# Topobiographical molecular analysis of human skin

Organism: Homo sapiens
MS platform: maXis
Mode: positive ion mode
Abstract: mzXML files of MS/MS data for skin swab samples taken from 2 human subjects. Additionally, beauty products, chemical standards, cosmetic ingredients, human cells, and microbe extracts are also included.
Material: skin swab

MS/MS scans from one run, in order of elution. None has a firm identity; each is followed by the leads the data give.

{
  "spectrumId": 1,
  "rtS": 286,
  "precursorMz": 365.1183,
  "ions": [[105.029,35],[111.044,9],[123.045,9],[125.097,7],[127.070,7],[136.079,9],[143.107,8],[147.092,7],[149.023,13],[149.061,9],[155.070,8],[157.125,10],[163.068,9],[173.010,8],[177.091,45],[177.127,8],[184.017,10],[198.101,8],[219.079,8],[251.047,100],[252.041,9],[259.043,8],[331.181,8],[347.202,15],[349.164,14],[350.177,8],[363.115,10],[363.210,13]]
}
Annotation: Ion formula probably C16H22NaO8+. This ion alone may not settle the call.

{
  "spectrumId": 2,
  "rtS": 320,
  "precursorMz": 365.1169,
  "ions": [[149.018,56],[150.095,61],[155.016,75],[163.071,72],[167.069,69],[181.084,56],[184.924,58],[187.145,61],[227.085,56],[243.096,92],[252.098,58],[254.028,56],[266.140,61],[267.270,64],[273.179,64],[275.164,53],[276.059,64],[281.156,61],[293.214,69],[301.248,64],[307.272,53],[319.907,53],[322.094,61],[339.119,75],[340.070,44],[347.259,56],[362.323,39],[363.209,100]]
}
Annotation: Ion formula probably C16H22NaO8+. This ion alone may not settle the call.

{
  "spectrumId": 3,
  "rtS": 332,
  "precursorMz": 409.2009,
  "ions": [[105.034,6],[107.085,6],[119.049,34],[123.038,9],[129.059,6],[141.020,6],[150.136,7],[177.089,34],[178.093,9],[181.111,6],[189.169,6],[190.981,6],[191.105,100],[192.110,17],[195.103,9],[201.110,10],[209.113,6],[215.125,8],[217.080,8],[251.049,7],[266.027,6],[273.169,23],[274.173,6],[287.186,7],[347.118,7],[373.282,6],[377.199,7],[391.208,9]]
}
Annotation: Ion formula probably C23H30NaO5+. This ion alone may not settle the call.
Peaks: m/z 287.186 C15H27O5+ | m/z 217.080 C11H14NaO3+ | m/z 209.113 C10H18NaO3+ | m/z 119.049 C8H7O+ | m/z 107.085 C8H11+ | m/z 105.034 C7H5O+

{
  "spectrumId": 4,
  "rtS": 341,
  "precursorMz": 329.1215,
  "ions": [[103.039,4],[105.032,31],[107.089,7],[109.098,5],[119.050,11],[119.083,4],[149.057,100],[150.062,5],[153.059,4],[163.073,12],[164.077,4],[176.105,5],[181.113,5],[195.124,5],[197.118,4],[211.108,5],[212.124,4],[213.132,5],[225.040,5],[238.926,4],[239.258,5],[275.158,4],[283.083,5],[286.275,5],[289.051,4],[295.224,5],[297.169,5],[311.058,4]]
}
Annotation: Ion C16H17N4O4+, likely [M+H]+ of C16H16N4O4; structure open. A better scan would help confirm this.
Peaks: m/z 283.083 C14H11N4O3+ (C2H6O lost) | m/z 119.083 C4H11N2O2+ | m/z 119.050 C8H7O+ | m/z 105.032 C7H5O+

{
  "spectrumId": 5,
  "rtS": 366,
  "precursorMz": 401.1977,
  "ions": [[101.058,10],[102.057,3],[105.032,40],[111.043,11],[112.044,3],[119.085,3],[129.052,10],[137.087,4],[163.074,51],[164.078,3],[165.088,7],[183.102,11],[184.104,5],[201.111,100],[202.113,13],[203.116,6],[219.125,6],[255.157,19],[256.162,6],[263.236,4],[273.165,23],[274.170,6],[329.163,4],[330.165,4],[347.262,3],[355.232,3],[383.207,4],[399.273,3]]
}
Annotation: Ion C23H29O6+, likely [M+H]+ of C23H28O6; structure open. A better scan would help confirm this.
Peaks: m/z 255.157 C14H23O4+ | m/z 201.111 C10H17O4+ | m/z 183.102 C10H15O3+ | m/z 163.074 C10H11O2+ | m/z 129.052 C6H9O3+ | m/z 111.043 C6H7O2+ | m/z 105.032 C7H5O+ | m/z 101.058 C5H9O2+
Candidates for C23H28O6 [M+H]+, with the chance of each: 0.39 2-[2-(2-benzoyloxypropoxy)propoxy]propyl benzoate, CC(COC(=O)c1ccccc1)OCC(C)OCC(C)OC(=O)c1ccccc1 | 0.13 3-[3-(3-benzoyloxypropoxy)propoxy]propyl benzoate, O=C(OCCCOCCCOCCCOC(=O)c1ccccc1)c1ccccc1 | 0.48 other

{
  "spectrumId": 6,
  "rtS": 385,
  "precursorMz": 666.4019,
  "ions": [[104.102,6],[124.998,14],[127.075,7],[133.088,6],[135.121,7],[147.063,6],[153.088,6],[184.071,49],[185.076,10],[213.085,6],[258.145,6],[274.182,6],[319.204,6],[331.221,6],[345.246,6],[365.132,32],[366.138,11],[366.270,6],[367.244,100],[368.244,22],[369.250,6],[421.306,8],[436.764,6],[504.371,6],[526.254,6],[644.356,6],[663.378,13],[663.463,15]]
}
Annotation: Likely the lipid PC 24:2;O3 (C32H60NO11P, [M+H]+). A better scan would help confirm this.
Peaks: m/z 368.244 C20H34NO5+ | m/z 367.244 C21H35O5+ | m/z 213.085 C7H18O5P+ | m/z 184.071 C5H15NO4P+ | m/z 153.088 C9H13O2+ | m/z 147.063 C6H11O4+ | m/z 127.075 C7H11O2+ | m/z 124.998 C2H6O4P+

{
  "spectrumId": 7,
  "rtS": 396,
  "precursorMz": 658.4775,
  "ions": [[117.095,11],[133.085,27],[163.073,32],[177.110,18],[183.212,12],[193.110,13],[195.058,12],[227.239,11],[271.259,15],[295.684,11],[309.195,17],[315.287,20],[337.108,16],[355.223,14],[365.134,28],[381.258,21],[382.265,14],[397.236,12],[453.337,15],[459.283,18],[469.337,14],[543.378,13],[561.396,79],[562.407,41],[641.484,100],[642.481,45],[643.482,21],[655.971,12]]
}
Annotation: Ion formula probably C32H68NO12+. The call may need more than this one scan.
Peaks: m/z 561.396 C30H57O9+ (C2H11NO3 lost) | m/z 469.337 C23H49O9+ | m/z 453.337 C23H49O8+ | m/z 355.223 C23H31O3+ | m/z 315.287 C19H39O3+ | m/z 271.259 C17H35O2+ | m/z 183.212 C13H27+ | m/z 177.110 C8H17O4+ | m/z 163.073 C10H11O2+ | m/z 133.085 C6H13O3+
Candidates for C32H64O12 [M+NH4]+, with the chance of each: 0.38 CCCCCCCCCCCC(=O)OCCOCCOCCOCCOCCOCCOCCOCCOCCOCCO | 0.62 other

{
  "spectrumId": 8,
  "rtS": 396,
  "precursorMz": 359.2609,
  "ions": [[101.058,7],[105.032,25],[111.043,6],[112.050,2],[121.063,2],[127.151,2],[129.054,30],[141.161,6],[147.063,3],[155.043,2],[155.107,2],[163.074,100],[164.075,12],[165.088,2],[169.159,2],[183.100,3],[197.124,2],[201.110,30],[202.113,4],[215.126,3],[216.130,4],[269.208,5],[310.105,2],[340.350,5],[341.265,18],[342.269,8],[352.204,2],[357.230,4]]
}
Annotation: Likely magnesium adduct ion: MgC17H36N4ONa+.

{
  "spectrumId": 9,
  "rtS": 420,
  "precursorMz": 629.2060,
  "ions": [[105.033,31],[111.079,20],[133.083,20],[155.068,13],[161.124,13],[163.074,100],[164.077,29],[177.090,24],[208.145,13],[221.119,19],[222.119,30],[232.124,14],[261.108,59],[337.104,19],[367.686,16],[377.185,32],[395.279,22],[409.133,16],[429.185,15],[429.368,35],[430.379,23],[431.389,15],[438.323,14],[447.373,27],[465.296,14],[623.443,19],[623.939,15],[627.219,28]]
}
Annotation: Ion formula probably C26H38NaO16+. This ion alone may not settle the call.
Peaks: m/z 133.083 C6H13O3+ | m/z 105.033 C7H5O+

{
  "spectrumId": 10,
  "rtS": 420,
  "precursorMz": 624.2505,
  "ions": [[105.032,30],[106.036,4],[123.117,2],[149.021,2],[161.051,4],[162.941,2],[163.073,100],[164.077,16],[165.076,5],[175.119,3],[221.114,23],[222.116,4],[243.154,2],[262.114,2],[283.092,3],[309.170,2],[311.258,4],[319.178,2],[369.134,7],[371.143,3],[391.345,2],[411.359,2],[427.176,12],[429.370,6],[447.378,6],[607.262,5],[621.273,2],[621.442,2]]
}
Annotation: Ion formula probably C26H42NO16+. A better scan would help confirm this.
Peaks: m/z 369.134 C14H25O11+ | m/z 311.258 C19H35O3+ | m/z 221.114 C13H17O3+ | m/z 163.073 C10H11O2+ | m/z 105.032 C7H5O+

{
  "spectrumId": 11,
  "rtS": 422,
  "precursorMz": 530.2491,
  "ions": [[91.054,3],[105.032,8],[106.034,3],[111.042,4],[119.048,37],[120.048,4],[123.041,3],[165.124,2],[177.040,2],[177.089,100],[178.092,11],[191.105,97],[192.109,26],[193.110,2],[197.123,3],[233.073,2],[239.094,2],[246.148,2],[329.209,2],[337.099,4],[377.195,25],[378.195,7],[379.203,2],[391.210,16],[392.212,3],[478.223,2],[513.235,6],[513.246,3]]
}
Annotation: Ion formula probably C32H36NO6+.
Peaks: m/z 391.210 C22H31O6+ | m/z 377.195 C21H29O6+ | m/z 191.105 C12H15O2+ | m/z 177.089 C11H13O2+ | m/z 119.048 C8H7O+ | m/z 105.032 C7H5O+

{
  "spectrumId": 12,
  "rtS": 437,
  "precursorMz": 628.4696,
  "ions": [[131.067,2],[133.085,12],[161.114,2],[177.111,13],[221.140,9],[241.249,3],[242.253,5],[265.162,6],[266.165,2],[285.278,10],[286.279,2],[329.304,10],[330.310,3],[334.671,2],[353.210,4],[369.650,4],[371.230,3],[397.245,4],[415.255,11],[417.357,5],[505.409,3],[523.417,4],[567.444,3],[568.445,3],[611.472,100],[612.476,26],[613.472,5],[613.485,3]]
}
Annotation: Ion formula probably C34H66N3O5S+.
Peaks: m/z 329.304 C20H41O3+ | m/z 285.278 C18H37O2+ | m/z 265.162 C16H25OS+
Candidates for C34H65N3O5S [M+H]+, with the chance of each: 0.36 Squalamine, CC(C)C(CCC(C)C1CCC2C3C(O)CC4CC(NCCCNCCCCN)CCC4(C)C3CCC12C)OS(=O)(=O)O | 0.64 other

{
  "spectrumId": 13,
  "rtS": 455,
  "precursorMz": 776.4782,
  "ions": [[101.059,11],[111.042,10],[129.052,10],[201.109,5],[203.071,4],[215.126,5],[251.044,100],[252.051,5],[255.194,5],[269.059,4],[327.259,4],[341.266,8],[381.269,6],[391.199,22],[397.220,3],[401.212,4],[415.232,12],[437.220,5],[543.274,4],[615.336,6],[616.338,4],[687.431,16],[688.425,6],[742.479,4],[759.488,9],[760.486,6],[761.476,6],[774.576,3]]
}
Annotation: Ion formula probably C39H70NO14+. A better scan would help confirm this.

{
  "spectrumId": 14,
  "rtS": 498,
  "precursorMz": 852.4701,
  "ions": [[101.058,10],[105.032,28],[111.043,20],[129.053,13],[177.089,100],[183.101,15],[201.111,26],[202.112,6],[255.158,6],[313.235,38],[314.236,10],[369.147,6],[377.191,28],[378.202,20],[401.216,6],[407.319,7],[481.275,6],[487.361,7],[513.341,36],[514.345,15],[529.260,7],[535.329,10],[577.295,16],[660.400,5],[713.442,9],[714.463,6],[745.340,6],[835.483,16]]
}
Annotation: Ion formula probably C44H70NO15+.
Peaks: m/z 713.442 C38H65O12+ | m/z 577.295 C31H45O10+ | m/z 535.329 C30H47O8+ | m/z 529.260 C26H41O11+ | m/z 513.341 C28H49O8+ | m/z 487.361 C27H51O7+ | m/z 481.275 C26H41O8+ | m/z 401.216 C20H33O8+ | m/z 378.202 C24H28NO3+ | m/z 369.147 C25H21O3+ | m/z 313.235 C18H33O4+ | m/z 255.158 C14H23O4+ | m/z 201.111 C10H17O4+ | m/z 183.101 C10H15O3+ | m/z 177.089 C11H13O2+ | m/z 129.053 C6H9O3+ | m/z 111.043 C6H7O2+ | m/z 105.032 C7H5O+ | m/z 101.058 C5H9O2+

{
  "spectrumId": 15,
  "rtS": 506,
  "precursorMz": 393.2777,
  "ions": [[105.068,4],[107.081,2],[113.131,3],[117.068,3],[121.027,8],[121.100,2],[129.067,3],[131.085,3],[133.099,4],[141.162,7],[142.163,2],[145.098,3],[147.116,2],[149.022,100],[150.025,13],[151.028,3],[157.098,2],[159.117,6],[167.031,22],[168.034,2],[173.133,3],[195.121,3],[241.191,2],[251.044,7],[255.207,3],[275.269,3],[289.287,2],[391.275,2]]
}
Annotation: Ion formula probably C27H37O2+. The call may need more than this one scan.

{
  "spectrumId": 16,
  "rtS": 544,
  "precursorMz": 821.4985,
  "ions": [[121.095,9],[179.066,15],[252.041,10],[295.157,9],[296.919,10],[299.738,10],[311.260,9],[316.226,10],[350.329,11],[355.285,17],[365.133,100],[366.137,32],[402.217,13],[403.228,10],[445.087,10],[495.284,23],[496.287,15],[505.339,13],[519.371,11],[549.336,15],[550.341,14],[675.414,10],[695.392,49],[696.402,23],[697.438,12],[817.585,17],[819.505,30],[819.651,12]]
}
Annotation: Ion C43H74NaO13+, likely [M+Na]+ of C43H74O13; structure open. This ion alone may not settle the call.
Peaks: m/z 697.438 C36H66NaO11+ | m/z 519.371 C31H51O6+ | m/z 505.339 C26H49O9+ | m/z 495.284 C25H44NaO8+ | m/z 355.285 C21H39O4+ | m/z 179.066 C8H12NaO3+

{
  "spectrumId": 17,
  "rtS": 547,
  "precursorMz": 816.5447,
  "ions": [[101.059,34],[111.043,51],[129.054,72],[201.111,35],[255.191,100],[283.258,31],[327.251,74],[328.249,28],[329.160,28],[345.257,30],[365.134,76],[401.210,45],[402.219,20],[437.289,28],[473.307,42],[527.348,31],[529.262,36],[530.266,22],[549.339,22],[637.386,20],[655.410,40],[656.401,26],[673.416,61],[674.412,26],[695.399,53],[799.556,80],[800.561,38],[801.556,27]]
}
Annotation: Ion formula probably C43H78NO13+.
Peaks: m/z 674.412 C34H60NO12+ | m/z 673.416 C35H61O12+ | m/z 656.401 C34H58NO11+ | m/z 529.262 C26H41O11+ | m/z 473.307 C25H45O8+ | m/z 437.289 C25H41O6+ | m/z 402.219 C30H28N+ | m/z 345.257 C26H33+ | m/z 329.160 C16H25O7+ | m/z 328.249 C18H34NO4+ | m/z 327.251 C19H35O4+ | m/z 283.258 C18H35O2+ | m/z 255.191 C15H27O3+ | m/z 201.111 C10H17O4+ | m/z 129.054 C6H9O3+ | m/z 111.043 C6H7O2+ | m/z 101.059 C5H9O2+

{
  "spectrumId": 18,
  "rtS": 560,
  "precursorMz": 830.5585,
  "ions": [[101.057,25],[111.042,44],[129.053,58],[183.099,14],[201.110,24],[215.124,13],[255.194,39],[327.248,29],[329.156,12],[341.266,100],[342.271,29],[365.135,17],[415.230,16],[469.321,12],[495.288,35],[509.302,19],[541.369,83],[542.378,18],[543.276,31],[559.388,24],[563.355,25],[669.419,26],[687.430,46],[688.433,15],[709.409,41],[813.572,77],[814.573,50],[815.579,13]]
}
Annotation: Ion formula probably C44H80NO13+.
Peaks: m/z 687.430 C36H63O12+ | m/z 669.419 C36H61O11+ | m/z 559.388 C30H55O9+ | m/z 543.276 C27H43O11+ | m/z 541.369 C30H53O8+ | m/z 495.288 C27H43O8+ | m/z 415.230 C21H35O8+ | m/z 365.135 C22H21O5+ | m/z 341.266 C20H37O4+ | m/z 329.156 C16H25O7+ | m/z 327.248 C19H35O4+ | m/z 255.194 C15H27O3+ | m/z 215.124 C11H19O4+ | m/z 201.110 C10H17O4+ | m/z 183.099 C10H15O3+ | m/z 129.053 C6H9O3+ | m/z 111.042 C6H7O2+

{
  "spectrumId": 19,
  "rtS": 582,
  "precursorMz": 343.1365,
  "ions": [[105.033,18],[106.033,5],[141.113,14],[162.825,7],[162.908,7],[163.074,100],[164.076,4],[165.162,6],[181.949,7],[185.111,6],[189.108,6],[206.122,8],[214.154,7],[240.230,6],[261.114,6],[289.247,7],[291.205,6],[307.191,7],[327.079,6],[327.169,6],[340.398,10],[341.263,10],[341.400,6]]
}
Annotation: Ion C16H23O8+, likely [M+H]+ of C16H22O8; structure open. A better scan would help confirm this.
Peaks: m/z 165.162 C12H21+ | m/z 163.074 C10H11O2+ | m/z 105.033 C7H5O+
